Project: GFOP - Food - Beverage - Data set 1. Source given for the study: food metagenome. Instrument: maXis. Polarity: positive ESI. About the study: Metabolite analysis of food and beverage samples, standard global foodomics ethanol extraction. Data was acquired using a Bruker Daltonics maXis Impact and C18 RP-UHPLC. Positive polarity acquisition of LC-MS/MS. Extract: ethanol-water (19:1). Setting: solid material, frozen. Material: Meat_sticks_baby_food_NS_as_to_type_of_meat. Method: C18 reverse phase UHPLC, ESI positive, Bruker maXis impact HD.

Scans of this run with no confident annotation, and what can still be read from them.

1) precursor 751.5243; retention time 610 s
148.997 (100, C2H7NaO4P+), 751.526 (74, precursor), 625.518 (52), 603.534 (26), 626.520 (24), 623.502 (22), 749.510 (17), 604.539 (12), 629.552 (11), 624.503 (10), 467.253 (9, C23H41NaO6P+), 167.008 (6, C2H9NaO5P+), 627.530 (6, C39H72NaO4+), 601.522 (5), 471.287 (4, C25H44O6P+), 630.554 (3), 263.237 (3), 150.000 (3)
Result: C41H77NaO8P+; most likely C41H77O8P as [M+Na]+. No structure assigned. Likely class: Glycerophospholipids.
Ranked candidates for C41H77O8P [M+Na]+: CCCCCCCCC=CCCCCCCCC(=O)OCC(COP(=O)(O)OCC)OC(=O)CCCCCCCC=CCCCCCCCC 0.30; CCCCCCCCC=CCCCCCCCC(=O)OCC(COP(=O)(OC)OC)OC(=O)CCCCCCCC=CCCCCCCCC 0.07; something else 0.63

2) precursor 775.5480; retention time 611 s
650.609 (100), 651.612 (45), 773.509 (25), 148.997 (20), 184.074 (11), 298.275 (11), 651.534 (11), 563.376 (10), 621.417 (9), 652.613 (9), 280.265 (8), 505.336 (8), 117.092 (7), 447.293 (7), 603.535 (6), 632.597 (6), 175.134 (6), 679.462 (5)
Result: The ion is C42H80O10P+. This scan alone may not settle the call. Much of the strong signal is not assigned to this ion.

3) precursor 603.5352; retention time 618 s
603.536 (100, precursor), 601.524 (35), 95.086 (22, C7H11+), 263.236 (18, C18H31O+), 109.101 (17, C8H13+), 123.119 (14), 81.069 (12, C6H9+), 267.268 (10, C18H35O+), 151.146 (10), 135.113 (10), 264.238 (9), 245.227 (8), 97.101 (8, C7H13+), 107.087 (8), 124.088 (8), 125.087 (8), 133.101 (6, C10H13+), 93.070 (5, C7H9+)
Result: Ion formula probably C39H71O4+.

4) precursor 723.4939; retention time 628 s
148.997 (100, C2H7NaO4P+), 597.487 (87), 723.494 (58, precursor), 598.489 (40), 595.472 (33), 601.519 (33, C37H70NaO4+), 599.501 (25, C37H68NaO4+), 575.505 (24, C37H67O4+), 721.479 (18), 596.477 (14), 261.221 (11, C18H29O+), 183.041 (11), 600.506 (10), 603.535 (9), 135.116 (9, C10H15+), 577.518 (9), 576.506 (8), 602.524 (8)
Result: [M+Na]+ of C39H73O8P; a weak lead is CCCCCC=CCC=CCCCCCCCC(=O)OCC(COP(=O)(O)OCC)OC(=O)CCCCCCCCCCCCCCC or something close to it. Likely class: Glycerophospholipids. This ion alone may not settle the call.

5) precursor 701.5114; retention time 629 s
575.503 (100, C37H67O4+), 264.269 (43), 576.507 (42), 573.490 (32, C37H65O4+), 577.515 (23), 574.492 (13), 313.275 (12), 239.238 (11, C16H31O+), 183.040 (9), 265.271 (9), 520.512 (8), 263.236 (7, C18H31O+), 282.279 (6), 337.276 (6), 682.564 (5), 252.267 (5), 578.519 (5), 109.101 (4, C8H13+)
Result: [M+H]+ of C39H73O8P; a weak lead is CCCCCC=CCC=CCCCCCCCC(=O)OCC(COP(=O)(O)OCC)OC(=O)CCCCCCCCCCCCCCC or something close to it. Likely class: Glycerophospholipids. This scan alone may not settle the call.
Ranked candidates for C39H73O8P [M+H]+: 1-palmitoyl-2-linoleoyl-glycero-3-phosphoethanol, CCCCCC=CCC=CCCCCCCCC(=O)OC(COC(=O)CCCCCCCCCCCCCCC)COP(=O)(O)OCC 0.30; CCCCCC=CCC=CCCCCCCCC(=O)OCC(COP(=O)(O)OCC)OC(=O)CCCCCCCCCCCCCCC 0.13; something else 0.57

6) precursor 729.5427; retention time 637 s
603.535 (100, C39H71O4+), 604.538 (49), 601.520 (45, C39H69O4+), 602.523 (21), 183.041 (12, C5H12O5P+), 341.306 (11, C21H41O3+), 605.545 (9), 337.272 (7, C21H37O3+), 95.085 (7, C7H11+), 727.473 (6), 263.238 (6, C18H31O+), 600.503 (6), 148.996 (4), 727.971 (4), 339.291 (4, C21H39O3+), 121.102 (4), 109.100 (4), 123.117 (4)
Result: [M+H]+ of C41H77O8P; a weak lead is CCCCCC=CCC=CCCCCCCCC(=O)OC(COC(=O)CCCCCCCCCCCCCCCCC)COP(=O)(O)OCC or something close to it.
Ranked candidates for C41H77O8P [M+H]+: CCCCCC=CCC=CCCCCCCCC(=O)OC(COC(=O)CCCCCCCCCCCCCCCCC)COP(=O)(O)OCC 0.64; something else 0.36

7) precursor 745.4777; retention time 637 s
148.997 (100, C2H7NaO4P+), 745.477 (55, precursor), 623.503 (54, C39H68NaO4+), 619.468 (33), 603.532 (26, C39H71O4+), 601.524 (25), 743.465 (24), 617.550 (18), 620.473 (18), 559.476 (15), 621.484 (15, C39H66NaO4+), 597.492 (14), 617.455 (14), 465.238 (10), 616.540 (10), 618.466 (10), 618.555 (9), 624.506 (9)
Result: Ion formula probably C41H71NaO8P+.
Ranked candidates for C41H71O8P [M+Na]+: CCC=CCC=CCC=CCCCCCCCC(=O)OC(COC(=O)CCCCCCCC=CCC=CCCCCC)COP(=O)(O)OCC 0.30; CCC=CCC=CCC=CCCCCCCCCCC(=O)OC(COC(=O)CCCCCCCC=CCC=CCCC)COP(=O)(O)OCC 0.05; something else 0.65

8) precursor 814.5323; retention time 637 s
814.535 (100, precursor), 629.550 (67), 630.554 (27), 631.558 (7), 183.039 (5), 335.152 (5), 335.256 (3, C19H36NaO3+), 295.301 (3), 369.340 (3), 417.246 (3), 184.073 (2), 811.587 (2), 135.116 (2), 225.043 (2), 95.086 (2), 707.458 (2), 603.536 (2), 791.536 (2)
Result: Ion formula probably C45H78NNaO8P+.

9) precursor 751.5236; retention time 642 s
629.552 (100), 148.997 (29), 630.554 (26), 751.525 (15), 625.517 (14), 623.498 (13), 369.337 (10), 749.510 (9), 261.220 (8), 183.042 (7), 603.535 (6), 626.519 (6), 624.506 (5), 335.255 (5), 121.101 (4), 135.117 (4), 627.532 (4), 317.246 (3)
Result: Ion formula probably C41H77NaO8P+.

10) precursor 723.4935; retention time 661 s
148.998 (100, C2H7NaO4P+), 597.490 (61), 723.495 (52, precursor), 601.521 (43), 595.472 (30), 721.478 (25), 599.503 (23, C37H68NaO4+), 598.491 (21), 575.506 (14, C37H67O4+), 596.475 (14), 602.520 (11), 573.488 (10, C37H65O4+), 576.507 (10), 600.510 (8), 577.518 (8), 261.219 (8, C16H30NaO+), 167.009 (8), 263.236 (8, C18H31O+)
Result: [M+Na]+ of C39H73O8P; a weak lead is CCCCCC=CCC=CCCCCCCCC(=O)OCC(COP(=O)(O)OCC)OC(=O)CCCCCCCCCCCCCCC or something close to it. Likely class: Glycerophospholipids. This ion alone may not settle the call.

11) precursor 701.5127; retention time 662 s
575.504 (100, C37H67O4+), 573.488 (40, C37H65O4+), 576.508 (35), 577.518 (23, C37H69O4+), 574.494 (21, C37H66O4+•), 183.042 (17, C5H12O5P+), 239.238 (12), 313.275 (10, C19H37O3+), 698.446 (9), 578.521 (7), 263.238 (7), 601.521 (6, C39H69O4+ loss of H5O4P), 109.100 (6, C8H13+), 337.275 (5, C21H37O3+), 121.102 (5, C9H13+), 137.133 (5, C10H17+), 123.117 (4), 699.455 (4)
Result: [M+H]+ of C39H73O8P; a weak lead is 1-palmitoyl-2-linoleoyl-glycero-3-phosphoethanol, CCCCCC=CCC=CCCCCCCCC(=O)OC(COC(=O)CCCCCCCCCCCCCCC)COP(=O)(O)OCC or something close to it.
Ranked candidates for C39H73O8P [M+H]+: 1-palmitoyl-2-linoleoyl-glycero-3-phosphoethanol, CCCCCC=CCC=CCCCCCCCC(=O)OC(COC(=O)CCCCCCCCCCCCCCC)COP(=O)(O)OCC 0.54; CCCCCC=CCC=CCCCCCCCC(=O)OCC(COP(=O)(O)OCC)OC(=O)CCCCCCCCCCCCCCC 0.13; CCCCCC=CCC=CCCCCCCCC(=O)OC(COC(=O)C(C)CCCCCCCCCCCCC)COP(=O)(O)OCC 0.03; something else 0.30

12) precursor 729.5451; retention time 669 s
601.519 (100, C39H69O4+), 603.534 (64, C39H71O4+), 602.523 (45), 604.538 (23), 600.507 (16), 183.041 (14, C5H12O5P+), 341.306 (13, C21H41O3+), 727.475 (12), 261.221 (9, C18H29O+), 109.101 (8, C8H13+), 727.979 (7), 605.537 (6), 95.085 (6, C7H11+), 263.237 (6, C18H31O+), 267.271 (6), 726.514 (6), 335.263 (5), 599.498 (4)
Result: [M+H]+ of C41H77O8P; a weak lead is CCCCCC=CCC=CCCCCCCCC(=O)OC(COC(=O)CCCCCCCCCCCCCCCCC)COP(=O)(O)OCC or something close to it.
Ranked candidates for C41H77O8P [M+H]+: CCCCCC=CCC=CCCCCCCCC(=O)OC(COC(=O)CCCCCCCCCCCCCCCCC)COP(=O)(O)OCC 0.62; something else 0.38

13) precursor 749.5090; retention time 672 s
148.998 (100, C2H7NaO4P+), 749.508 (44, precursor), 747.492 (40), 623.501 (30), 621.486 (27), 601.520 (18, C39H69O4+), 624.505 (17), 625.514 (15, C39H70NaO4+), 622.484 (12), 599.506 (11), 603.532 (11), 629.554 (9), 167.008 (7, C2H9NaO5P+), 602.522 (6), 467.252 (5, C23H41NaO6P+), 626.524 (5), 600.507 (5), 604.534 (5)
Result: [M+Na]+ of C41H75O8P; a weak lead is CCCCCC=CCC=CCCCCCCCC(=O)OC(COC(=O)CCCCCCCC=CCCCCCCCC)COP(=O)(O)OCC or something close to it. Likely class: Glycerophospholipids.
Ranked candidates for C41H75O8P [M+Na]+: CCCCCC=CCC=CCCCCCCCC(=O)OC(COC(=O)CCCCCCCC=CCCCCCCCC)COP(=O)(O)OCC 0.50; CCC=CCC=CCC=CCCCCCCCCCC(=O)OC(COC(=O)CCCCCCCCCCCCCCC)COP(=O)(O)OCC 0.08; CCCC=CCC=CCCCCCCCC(=O)OC(COC(=O)CCCCCCCCCC=CCCCCCCCC)COP(=O)(O)OCC 0.04; something else 0.38

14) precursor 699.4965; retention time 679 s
573.489 (100, C37H65O4+), 574.489 (41), 575.501 (27, C37H67O4+), 313.273 (12, C19H37O3+), 183.041 (11, C5H12O5P+), 576.506 (9), 239.236 (9, C16H31O+), 261.221 (8, C18H29O+), 335.258 (7, C21H35O3+), 95.085 (6, C7H11+), 109.101 (5, C8H13+), 314.276 (5), 135.116 (4, C10H15+), 121.099 (4), 577.518 (4), 149.131 (3), 133.100 (3), 573.393 (3)
Result: [M+H]+ of C39H71O8P; a weak lead is CCC=CCC=CCC=CCCCCCCCC(=O)OC(COC(=O)CCCCCCCCCCCCCCC)COP(=O)(O)OCC or something close to it. Likely class: Glycerophospholipids.
Ranked candidates for C39H71O8P [M+H]+: CCC=CCC=CCC=CCCCCCCCC(=O)OC(COC(=O)CCCCCCCCCCCCCCC)COP(=O)(O)OCC 0.68; CCC=CCC=CCC=CCCCCCCCC(=O)OCC(COP(=O)(O)OCC)OC(=O)CCCCCCCCCCCCCCC (in silico) 0.04; something else 0.28

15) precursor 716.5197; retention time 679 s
148.997 (100), 573.488 (69, C37H65O4+), 595.473 (62, C35H66NO4P+•), 574.490 (14), 591.531 (13), 587.499 (8), 465.234 (7), 596.470 (5), 443.253 (5), 167.006 (5), 121.101 (5, C9H13+), 613.481 (5), 575.505 (5, C37H67O4+), 588.496 (5, C37H66NO4+), 109.103 (4), 592.541 (4), 313.273 (4), 461.269 (4)
Result: Ion formula probably C39H75NO8P+.
